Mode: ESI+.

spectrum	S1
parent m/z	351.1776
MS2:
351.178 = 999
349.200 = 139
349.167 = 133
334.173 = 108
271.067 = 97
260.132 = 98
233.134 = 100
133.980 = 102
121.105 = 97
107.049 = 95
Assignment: Ion formula probably C17H28NaO6+. This spectrum alone may not be enough to confirm it. Elutes at 3.3 min.

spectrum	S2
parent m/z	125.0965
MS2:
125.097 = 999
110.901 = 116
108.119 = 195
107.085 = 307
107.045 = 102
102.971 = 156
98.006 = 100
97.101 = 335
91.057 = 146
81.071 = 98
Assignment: C8H13O+; most likely C8H12O as [M+H]+. No structure assigned. Elutes at 3.2 min.

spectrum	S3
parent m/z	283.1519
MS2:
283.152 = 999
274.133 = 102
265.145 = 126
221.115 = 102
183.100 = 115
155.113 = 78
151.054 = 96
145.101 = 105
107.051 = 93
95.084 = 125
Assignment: Ion formula probably C15H23O5+. A better scan would help confirm this. Elutes at 3.3 min.

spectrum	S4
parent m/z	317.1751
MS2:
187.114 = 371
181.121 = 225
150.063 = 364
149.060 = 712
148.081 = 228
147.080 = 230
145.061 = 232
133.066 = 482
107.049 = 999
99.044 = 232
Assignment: C19H25O4+; most likely C19H24O4 as [M+H]+. No structure assigned. Some main peaks are unassigned, so the spectrum may be mixed. Elutes at 3.3 min.

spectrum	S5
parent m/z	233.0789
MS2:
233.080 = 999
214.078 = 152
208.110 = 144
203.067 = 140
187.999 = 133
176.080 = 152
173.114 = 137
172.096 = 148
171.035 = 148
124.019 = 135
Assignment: Ion formula probably C11H14NaO4+. Another ion of the same compound would help confirm this. Some main peaks are unassigned, so the spectrum may be mixed. Elutes at 3.3 min.

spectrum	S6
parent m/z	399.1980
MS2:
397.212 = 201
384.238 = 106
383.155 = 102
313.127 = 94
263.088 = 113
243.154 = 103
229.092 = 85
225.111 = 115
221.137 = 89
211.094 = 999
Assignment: Ion formula probably C18H32NaO8+. Another ion of the same compound would help confirm this. Estimated probability 0.87. Elutes at 3.3 min.
Assigned peaks: m/z 229.092 C7H17O8+; m/z 221.137 C10H21O5+; m/z 211.094 C9H16NaO4+

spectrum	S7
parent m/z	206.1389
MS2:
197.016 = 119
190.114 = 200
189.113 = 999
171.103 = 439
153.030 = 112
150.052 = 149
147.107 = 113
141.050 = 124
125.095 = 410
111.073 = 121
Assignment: Ion formula probably C9H20NO4+. Estimated probability 0.85. Elutes at 3.2 min.
Assigned peaks: m/z 189.113 C9H17O4+ loss of NH3; m/z 171.103 C9H15O3+ loss of H2O + NH3; m/z 125.095 C8H13O+ loss of CH7NO3

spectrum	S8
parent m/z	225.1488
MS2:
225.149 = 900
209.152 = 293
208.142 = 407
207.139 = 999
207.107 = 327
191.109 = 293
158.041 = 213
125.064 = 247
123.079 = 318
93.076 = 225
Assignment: Ion formula probably C13H21O3+. Some main peaks are unassigned, so the spectrum may be mixed. Elutes at 3.3 min.

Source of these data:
Species: Homo sapiens
MS platform: maXis (Bruker Daltonics maXis series)
Preparation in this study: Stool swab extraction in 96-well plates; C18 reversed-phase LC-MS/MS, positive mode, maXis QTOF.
Material: human stool
Data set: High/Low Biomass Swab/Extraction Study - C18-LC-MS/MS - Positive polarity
Tags: HighBiomass, LowBiomass
Repository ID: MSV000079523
